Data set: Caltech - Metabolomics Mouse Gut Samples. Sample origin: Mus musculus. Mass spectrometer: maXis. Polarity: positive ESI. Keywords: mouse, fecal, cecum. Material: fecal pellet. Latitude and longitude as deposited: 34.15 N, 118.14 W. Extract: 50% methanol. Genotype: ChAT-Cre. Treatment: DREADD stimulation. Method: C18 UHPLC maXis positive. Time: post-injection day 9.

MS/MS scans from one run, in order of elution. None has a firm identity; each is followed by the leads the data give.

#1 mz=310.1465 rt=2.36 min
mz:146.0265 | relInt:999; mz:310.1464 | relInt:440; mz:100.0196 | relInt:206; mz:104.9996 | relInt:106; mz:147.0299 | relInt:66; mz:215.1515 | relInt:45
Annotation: Best ion formula, uncertain: C16H24NO3S+. Estimated probability 0.51.
Peak formulas, by exact mass: 104.9996: C3H5O2S+; 146.0265: C5H8NO2S+; 310.1464: C16H24NO3S+ (precursor)
Candidates for C16H23NO3S [M+H]+, with the chance of each: CCC(C)(C)c1ccc(OCC2NC(C(=O)O)CS2)cc1 (0.16); Cc1ccc(C(C)(C)C)c(OCC2NC(C(=O)O)CS2)c1 (0.06); other (0.78)

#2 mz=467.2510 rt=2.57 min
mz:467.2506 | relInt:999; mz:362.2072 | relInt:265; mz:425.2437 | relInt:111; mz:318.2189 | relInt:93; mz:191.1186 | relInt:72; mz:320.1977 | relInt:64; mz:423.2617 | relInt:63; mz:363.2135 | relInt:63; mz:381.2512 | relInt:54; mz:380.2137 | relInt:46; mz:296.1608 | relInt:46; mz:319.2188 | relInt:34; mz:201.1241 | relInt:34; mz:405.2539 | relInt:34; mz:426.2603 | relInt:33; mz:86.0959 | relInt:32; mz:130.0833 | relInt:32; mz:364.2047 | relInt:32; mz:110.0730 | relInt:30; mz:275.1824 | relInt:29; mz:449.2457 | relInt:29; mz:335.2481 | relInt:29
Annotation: Best ion formula, uncertain: C22H35N4O7+. A better scan would help confirm this.

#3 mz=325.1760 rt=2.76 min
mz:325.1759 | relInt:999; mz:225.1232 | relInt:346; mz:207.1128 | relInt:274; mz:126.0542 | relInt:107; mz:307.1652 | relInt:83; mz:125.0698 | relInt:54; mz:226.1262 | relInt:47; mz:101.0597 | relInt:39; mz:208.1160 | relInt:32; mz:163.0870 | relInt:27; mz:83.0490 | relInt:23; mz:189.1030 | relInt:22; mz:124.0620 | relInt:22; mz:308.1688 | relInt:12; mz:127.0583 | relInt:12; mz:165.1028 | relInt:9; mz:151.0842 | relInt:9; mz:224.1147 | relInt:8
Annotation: Best ion formula, uncertain: C16H25N2O5+. This spectrum alone may not be enough to confirm it. Estimated probability 0.64.
Peak formulas, by exact mass: 83.0490: C5H7O+; 101.0597: C5H9O2+; 125.0698: C6H9N2O+; 126.0542: C6H8NO2+; 163.0870: C9H11N2O+; 207.1128: C11H15N2O2+; 225.1232: C11H17N2O3+; 307.1652: C16H23N2O4+ (H2O lost); 325.1759: C16H25N2O5+ (precursor)

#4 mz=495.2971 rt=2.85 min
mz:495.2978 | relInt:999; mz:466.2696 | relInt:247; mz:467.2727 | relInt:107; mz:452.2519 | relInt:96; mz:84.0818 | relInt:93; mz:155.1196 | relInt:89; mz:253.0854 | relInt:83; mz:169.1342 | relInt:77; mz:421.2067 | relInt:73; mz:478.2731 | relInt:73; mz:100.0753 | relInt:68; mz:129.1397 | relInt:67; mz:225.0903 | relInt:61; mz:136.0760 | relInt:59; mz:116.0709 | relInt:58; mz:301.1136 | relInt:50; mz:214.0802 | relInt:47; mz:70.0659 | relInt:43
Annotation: The ion is C28H39N4O4+. A better scan would help confirm this.

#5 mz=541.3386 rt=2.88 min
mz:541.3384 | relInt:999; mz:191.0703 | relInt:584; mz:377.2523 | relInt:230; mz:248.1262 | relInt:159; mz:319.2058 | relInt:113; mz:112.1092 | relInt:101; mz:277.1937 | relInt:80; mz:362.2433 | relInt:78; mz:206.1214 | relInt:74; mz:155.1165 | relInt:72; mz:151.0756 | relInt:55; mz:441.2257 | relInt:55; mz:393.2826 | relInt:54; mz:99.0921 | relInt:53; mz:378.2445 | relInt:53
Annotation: Ion C30H45N4O5+, likely [M+H]+ of C30H44N4O5; structure open. Estimated probability 0.86.
Peak formulas, by exact mass: 99.0921: C5H11N2+; 151.0756: C9H11O2+; 155.1165: C8H15N2O+; 191.0703: C11H11O3+; 248.1262: C12H16N4O2+•; 277.1937: C21H25+; 319.2058: C23H27O+; 362.2433: C20H32N3O3+; 377.2523: C20H33N4O3+; 541.3384: C30H45N4O5+ (precursor)

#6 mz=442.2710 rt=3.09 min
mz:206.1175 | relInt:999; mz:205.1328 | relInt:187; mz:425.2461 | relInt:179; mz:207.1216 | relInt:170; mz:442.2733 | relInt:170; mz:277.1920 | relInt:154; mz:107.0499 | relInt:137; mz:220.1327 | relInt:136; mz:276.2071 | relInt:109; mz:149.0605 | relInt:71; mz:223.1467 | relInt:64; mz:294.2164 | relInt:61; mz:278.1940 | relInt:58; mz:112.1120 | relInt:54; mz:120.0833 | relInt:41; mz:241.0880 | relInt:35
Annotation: Ion C25H36N3O4+, likely [M+H]+ of C25H35N3O4; structure open. Estimated probability 0.87.
Peak formulas, by exact mass: 112.1120: C7H14N+; 205.1328: C12H17N2O+; 206.1175: C12H16NO2+; 220.1327: C13H18NO2+; 223.1467: C17H19+; 294.2164: C16H28N3O2+; 442.2733: C25H36N3O4+ (precursor)
Candidates for C25H35N3O4 [M+H]+, with the chance of each: NCCCCN(CCCNC(=O)CCc1ccc(O)cc1)C(=O)CCc1ccc(O)cc1 (in silico) (0.11); O=C(CCc1ccc(O)cc1)NCCCCNCCCNC(=O)CCc1ccc(O)cc1 (in silico) (0.05); other (0.84)

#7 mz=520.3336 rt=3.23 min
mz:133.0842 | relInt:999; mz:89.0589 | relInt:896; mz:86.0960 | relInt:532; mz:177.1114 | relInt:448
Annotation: The ion is C22H50NO12+. Estimated probability 0.97.
Peak formulas, by exact mass: 89.0589: C4H9O2+; 177.1114: C8H17O4+

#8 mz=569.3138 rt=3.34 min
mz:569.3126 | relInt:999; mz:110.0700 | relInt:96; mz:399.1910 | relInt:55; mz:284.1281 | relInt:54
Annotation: The ion is C24H50NaO13+. This ion alone may not settle the call.

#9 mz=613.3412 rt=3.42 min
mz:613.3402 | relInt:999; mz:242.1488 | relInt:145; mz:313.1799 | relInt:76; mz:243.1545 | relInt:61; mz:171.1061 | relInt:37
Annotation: [M+Na]+ of C26H54O14; best candidate, uncertain: HO-PEG13-OH, OCCOCCOCCOCCOCCOCCOCCOCCOCCOCCOCCOCCOCCO. This ion alone may not settle the call. Estimated probability 0.66.
Peak formulas, by exact mass: 313.1799: C20H25O3+; 613.3402: C26H54NaO14+ (precursor)

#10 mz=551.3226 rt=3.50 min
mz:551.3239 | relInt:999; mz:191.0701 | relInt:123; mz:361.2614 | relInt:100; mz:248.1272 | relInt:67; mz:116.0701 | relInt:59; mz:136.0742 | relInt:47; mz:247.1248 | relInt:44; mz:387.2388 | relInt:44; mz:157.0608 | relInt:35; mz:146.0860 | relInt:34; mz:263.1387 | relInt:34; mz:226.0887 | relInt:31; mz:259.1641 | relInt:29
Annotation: Ion C31H43N4O5+, likely [M+H]+ of C31H42N4O5; structure open. A better scan would help confirm this. Estimated probability 0.76.
Peak formulas, by exact mass: 116.0701: C5H10NO2+; 136.0742: C6H8N4+•; 157.0608: C6H9N2O3+; 191.0701: C11H11O3+; 248.1272: C14H18NO3+; 259.1641: C12H23N2O4+; 263.1387: C14H19N2O3+; 361.2614: C25H33N2+; 387.2388: C21H31N4O3+; 551.3239: C31H43N4O5+ (precursor)
Candidates for C31H42N4O5 [M+H]+, with the chance of each: COc1ccc(C=CC(=O)N2CCCCN(C=O)CCCNC(c3ccccc3)CC(=O)NCCC2)cc1OC (in silico) (0.12); other (0.88)

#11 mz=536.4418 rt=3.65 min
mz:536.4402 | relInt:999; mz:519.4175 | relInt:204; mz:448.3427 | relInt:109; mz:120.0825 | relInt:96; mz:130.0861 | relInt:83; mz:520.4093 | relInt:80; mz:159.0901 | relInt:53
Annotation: Best ion formula, uncertain: C31H58N3O4+. A better scan would help confirm this.

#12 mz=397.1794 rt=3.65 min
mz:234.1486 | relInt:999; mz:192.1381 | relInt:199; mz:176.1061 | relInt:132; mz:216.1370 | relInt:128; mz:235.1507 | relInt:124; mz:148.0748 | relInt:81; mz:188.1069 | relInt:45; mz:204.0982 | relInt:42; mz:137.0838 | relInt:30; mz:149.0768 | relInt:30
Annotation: Ion C19H29N2O5S+, likely [M+H]+ of C19H28N2O5S; structure open. Estimated probability 0.70.
Peak formulas, by exact mass: 148.0748: C9H10NO+; 176.1061: C11H14NO+; 188.1069: C12H14NO+; 192.1381: C12H18NO+; 216.1370: C14H18NO+; 234.1486: C14H20NO2+

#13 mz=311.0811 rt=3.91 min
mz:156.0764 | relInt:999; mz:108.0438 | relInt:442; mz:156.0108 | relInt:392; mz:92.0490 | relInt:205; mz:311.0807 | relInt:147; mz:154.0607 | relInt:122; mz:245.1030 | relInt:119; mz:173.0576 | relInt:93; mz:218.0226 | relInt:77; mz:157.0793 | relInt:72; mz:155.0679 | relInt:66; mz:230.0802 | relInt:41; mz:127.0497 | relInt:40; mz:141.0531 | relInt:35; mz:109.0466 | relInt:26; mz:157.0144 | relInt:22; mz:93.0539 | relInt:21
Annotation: [M+H]+ of C12H14N4O4S, probably Sulfadimethoxine, COc1cc(NS(=O)(=O)c2ccc(N)cc2)nc(OC)n1. Estimated probability 0.79.
Peak formulas, by exact mass: 92.0490: C6H6N+ from *c1ccc(N)cc1; 108.0438: C6H6NO+; 154.0607: C6H8N3O2+ from *Nc1cc(OC)nc(OC)n1; 156.0108: C6H6NO2S+ from *S(=O)(=O)c1ccc(N)cc1; 156.0764: C6H10N3O2+ from *Nc1cc(OC)nc(OC)n1; 218.0226: C6H8N3O4S+ from *S(=O)(=O)Nc1cc(OC)nc(OC)n1; 245.1030: C12H13N4O2+ (H2O2S lost); 311.0807: C12H15N4O4S+ (precursor)
Candidates for C12H14N4O4S [M+H]+, with the chance of each: Sulfadimethoxine, COc1cc(NS(=O)(=O)c2ccc(N)cc2)nc(OC)n1 (0.79); sulphamoprine, COc1cc(OC)nc(NS(=O)(=O)c2ccc(N)cc2)n1 (0.09); Sulfadoxine, COc1ncnc(NS(=O)(=O)c2ccc(N)cc2)c1OC (0.05); other (0.07)

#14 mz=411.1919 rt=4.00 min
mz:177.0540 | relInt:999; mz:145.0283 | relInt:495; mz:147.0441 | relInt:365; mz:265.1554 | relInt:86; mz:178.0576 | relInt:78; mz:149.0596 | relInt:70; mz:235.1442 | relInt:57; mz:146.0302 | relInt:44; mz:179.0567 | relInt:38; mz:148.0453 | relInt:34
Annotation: [M+H]+ of C23H26N2O5, probably COc1cc(C=CC(=O)NCCCCNC(=O)C=Cc2ccc(O)cc2)ccc1O. Likely class: Cinnamic acids and derivatives. Estimated probability 0.71.
Peak formulas, by exact mass: 145.0283: C9H5O2+; 147.0441: C9H7O2+ coumaroyl acylium; 149.0596: C9H9O2+; 177.0540: C10H9O3+ feruloyl acylium; 235.1442: C13H19N2O2+ from *NCCCCNC(=O)C=Cc1ccc(O)cc1
Candidates for C23H26N2O5 [M+H]+, with the chance of each: COc1cc(C=CC(=O)NCCCCNC(=O)C=Cc2ccc(O)cc2)ccc1O (0.71); Coumaroyl feruloylputrescine, COc1cc(C=CC(=O)N(CCCCN)C(=O)C=Cc2ccc(O)cc2)ccc1O (0.04); other (0.25)

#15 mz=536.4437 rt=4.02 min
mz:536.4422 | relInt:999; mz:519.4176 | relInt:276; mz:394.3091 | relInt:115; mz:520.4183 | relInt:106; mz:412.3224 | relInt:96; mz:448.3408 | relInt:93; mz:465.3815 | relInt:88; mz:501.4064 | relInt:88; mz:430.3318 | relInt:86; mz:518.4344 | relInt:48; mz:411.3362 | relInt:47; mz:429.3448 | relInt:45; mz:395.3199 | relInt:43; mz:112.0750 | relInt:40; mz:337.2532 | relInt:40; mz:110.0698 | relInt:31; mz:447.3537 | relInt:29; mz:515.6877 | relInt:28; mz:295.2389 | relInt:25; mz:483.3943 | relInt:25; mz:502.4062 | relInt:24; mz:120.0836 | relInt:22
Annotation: Ion C31H58N3O4+, likely [M+H]+ of C31H57N3O4; structure open.

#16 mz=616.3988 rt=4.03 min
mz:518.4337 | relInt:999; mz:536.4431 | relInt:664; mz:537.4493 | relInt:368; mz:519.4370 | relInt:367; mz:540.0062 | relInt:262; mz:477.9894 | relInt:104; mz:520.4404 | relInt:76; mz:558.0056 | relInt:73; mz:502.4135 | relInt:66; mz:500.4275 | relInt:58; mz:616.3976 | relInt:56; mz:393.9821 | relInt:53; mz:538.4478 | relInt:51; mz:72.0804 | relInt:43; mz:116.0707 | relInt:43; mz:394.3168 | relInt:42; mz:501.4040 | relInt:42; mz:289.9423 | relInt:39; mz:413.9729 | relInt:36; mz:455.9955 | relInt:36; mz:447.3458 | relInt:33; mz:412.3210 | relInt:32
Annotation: Ion C31H58N3O7S+, likely [M+H]+ of C31H57N3O7S; structure open.

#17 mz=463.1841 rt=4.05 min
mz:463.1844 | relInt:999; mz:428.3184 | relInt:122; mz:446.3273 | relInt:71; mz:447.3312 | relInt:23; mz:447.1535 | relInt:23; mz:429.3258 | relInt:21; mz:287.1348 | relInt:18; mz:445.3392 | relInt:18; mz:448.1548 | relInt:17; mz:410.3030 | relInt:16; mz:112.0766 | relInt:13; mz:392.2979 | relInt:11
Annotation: The ion is C24H28N2NaO6+. This ion alone may not settle the call.

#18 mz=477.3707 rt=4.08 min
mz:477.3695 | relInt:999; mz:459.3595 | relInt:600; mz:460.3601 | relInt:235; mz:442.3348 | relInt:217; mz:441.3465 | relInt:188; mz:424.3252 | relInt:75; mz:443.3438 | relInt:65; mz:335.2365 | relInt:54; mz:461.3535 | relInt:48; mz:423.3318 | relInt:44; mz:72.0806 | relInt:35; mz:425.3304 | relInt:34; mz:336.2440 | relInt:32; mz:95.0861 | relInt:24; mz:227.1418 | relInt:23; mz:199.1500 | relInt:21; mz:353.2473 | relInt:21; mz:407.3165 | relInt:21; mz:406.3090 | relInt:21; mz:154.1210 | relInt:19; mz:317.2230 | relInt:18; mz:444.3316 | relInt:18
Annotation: Precursor loses H2O to 459.3595. By mass alone: 72.0806 C4H10N+. No formula scored well. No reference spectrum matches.

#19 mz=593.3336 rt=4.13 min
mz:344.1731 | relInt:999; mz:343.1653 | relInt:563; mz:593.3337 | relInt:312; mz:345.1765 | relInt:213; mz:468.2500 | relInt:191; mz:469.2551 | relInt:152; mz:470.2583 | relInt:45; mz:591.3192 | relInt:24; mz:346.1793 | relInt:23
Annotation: Ion C33H45N4O6+, likely [M+H]+ of C33H44N4O6; structure open. Estimated probability 0.74.
Peak formulas, by exact mass: 343.1653: C19H23N2O4+; 344.1731: C19H24N2O4+•; 468.2500: C31H34NO3+; 593.3337: C33H45N4O6+ (precursor)
Candidates for C33H44N4O6 [M+H]+, with the chance of each: CCC1=C(C)C(Cc2[nH]c(C=C3N=C(CC4NC(=O)C(C)C4CC)C(C)=C3CCC(=O)O)c(CCC(=O)O)c2C)NC1=O (in silico) (0.16); other (0.84)

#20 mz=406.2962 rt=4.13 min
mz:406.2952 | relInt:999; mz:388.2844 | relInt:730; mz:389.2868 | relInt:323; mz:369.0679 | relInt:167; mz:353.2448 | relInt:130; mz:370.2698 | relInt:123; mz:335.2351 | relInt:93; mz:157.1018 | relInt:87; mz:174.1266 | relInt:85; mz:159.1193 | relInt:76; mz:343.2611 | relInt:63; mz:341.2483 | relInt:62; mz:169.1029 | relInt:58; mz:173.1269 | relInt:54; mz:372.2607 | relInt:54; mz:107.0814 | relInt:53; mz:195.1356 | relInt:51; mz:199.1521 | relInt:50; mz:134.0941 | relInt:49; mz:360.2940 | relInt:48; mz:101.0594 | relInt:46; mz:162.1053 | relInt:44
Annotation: The ion is C24H40NO4+. A better scan would help confirm this. Estimated probability 0.97.
Peak formulas, by exact mass: 101.0594: C5H9O2+; 174.1266: C12H16N+; 335.2351: C24H31O+ (H9NO3 lost); 343.2611: C23H35O2+ (CH5NO2 lost); 388.2844: C24H38NO3+ (H2O lost); 406.2952: C24H40NO4+ (precursor)
Candidates, with the chance of each: CC(CCC(=O)O)C1CCC2C3C(O)CC4CC(N)CCC4(C)C3CC(=O)C12C as [M+H]+ (0.06); 3,12-Diketocholanic acid, CC(CCC(=O)O)C1CCC2C3CCC4CC(=O)CCC4(C)C3CC(=O)C12C as [M+NH4]+ (0.04); CC(CCC(=O)O)C1(N)CCC2C3C(=O)CC4CC(O)CCC4(C)C3CCC21C as [M+H]+ (0.04); other (0.86)

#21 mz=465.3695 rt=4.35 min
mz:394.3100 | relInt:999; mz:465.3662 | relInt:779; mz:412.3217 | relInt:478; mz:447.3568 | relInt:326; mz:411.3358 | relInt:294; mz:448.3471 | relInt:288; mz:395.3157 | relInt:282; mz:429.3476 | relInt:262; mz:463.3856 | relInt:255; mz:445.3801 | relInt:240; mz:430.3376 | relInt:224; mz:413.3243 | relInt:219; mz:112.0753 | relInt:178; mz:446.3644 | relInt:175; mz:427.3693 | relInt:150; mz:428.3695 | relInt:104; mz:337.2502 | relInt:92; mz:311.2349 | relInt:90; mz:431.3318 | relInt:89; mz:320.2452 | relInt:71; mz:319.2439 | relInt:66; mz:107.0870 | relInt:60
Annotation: Precursor loses H2O to 447.3568, 2 H2O to 429.3476, 3 H2O to 411.3358. By mass alone: 112.0753 C6H10NO+. No formula scored well. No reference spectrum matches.

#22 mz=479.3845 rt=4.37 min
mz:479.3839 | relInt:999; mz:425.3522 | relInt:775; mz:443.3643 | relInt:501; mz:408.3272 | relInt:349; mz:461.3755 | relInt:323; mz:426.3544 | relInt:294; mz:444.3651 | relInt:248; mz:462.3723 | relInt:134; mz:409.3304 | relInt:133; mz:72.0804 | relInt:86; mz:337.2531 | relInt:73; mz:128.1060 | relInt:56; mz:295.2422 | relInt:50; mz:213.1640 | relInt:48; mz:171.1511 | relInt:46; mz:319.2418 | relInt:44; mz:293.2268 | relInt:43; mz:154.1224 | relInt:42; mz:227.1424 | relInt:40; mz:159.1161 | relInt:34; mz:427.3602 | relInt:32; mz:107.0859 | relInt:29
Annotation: Putrescine-CA, CC(CCC(=O)NCCCCN)C1CCC2C3C(O)CC4CC(O)CCC4(C)C3CC(O)C12C or a close isomer (C28H50N2O4, [M+H]+).
